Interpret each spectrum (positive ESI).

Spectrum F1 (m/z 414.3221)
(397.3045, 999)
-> Best ion formula, uncertain: C23H44NO5+. A better scan would help confirm this. Much of the strong signal is not assigned to this ion. RT 7.0 min.

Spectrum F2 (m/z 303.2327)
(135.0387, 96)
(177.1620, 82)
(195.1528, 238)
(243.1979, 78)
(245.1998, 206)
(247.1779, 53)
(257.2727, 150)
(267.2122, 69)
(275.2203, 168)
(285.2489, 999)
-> The ion is C20H31O2+. A better scan would help confirm this. Much of the strong signal is not assigned to this ion. RT 7.0 min.

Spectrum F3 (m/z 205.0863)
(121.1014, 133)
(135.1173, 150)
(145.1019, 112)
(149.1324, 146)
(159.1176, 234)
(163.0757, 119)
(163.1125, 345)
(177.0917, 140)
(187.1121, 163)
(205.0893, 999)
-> Best ion formula, uncertain: C12H13O3+. A better scan would help confirm this. RT 7.1 min.

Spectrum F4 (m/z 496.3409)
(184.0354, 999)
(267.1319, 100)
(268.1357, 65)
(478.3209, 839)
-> The ion is C24H51NO7P+. A better scan would help confirm this. (p = 0.93). RT 7.2 min.
Peak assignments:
184.0354 = C4H11NO5P+

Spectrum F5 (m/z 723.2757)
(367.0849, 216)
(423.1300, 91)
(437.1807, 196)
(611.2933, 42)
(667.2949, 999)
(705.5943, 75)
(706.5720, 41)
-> Ranked ion formulas (unconfirmed): C40H44NaO11+ (score 0.21, explains 79%). RT 7.2 min.

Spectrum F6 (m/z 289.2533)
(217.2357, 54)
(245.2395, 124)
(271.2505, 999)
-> The ion is C20H33O+. A better scan would help confirm this. Much of the strong signal is not assigned to this ion. RT 7.3 min.

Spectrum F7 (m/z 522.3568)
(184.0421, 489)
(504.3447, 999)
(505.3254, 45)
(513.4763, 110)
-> Best ion formula, uncertain: C26H53NO7P+. A better scan would help confirm this. (p = 0.84). RT 7.6 min.
Peak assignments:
504.3447 = C26H51NO6P+ loss of H2O
505.3254 = C26H50O7P+ loss of NH3

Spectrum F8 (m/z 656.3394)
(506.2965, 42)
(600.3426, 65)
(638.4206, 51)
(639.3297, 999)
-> Best ion formula, uncertain: C33H54NO8P2+. The selected precursor is its M+2 isotope peak. RT 7.8 min.

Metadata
Organism or sample type: Homo sapiens
Acquired on: LTQ Velos ETD
Preparation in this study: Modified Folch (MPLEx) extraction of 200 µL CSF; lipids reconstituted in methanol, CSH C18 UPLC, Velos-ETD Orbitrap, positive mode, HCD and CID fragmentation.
Run details: clinical group: reference population (no known metabolic disease); material: cerebrospinal fluid; method: lipidomics LC-MS/MS positive mode
Data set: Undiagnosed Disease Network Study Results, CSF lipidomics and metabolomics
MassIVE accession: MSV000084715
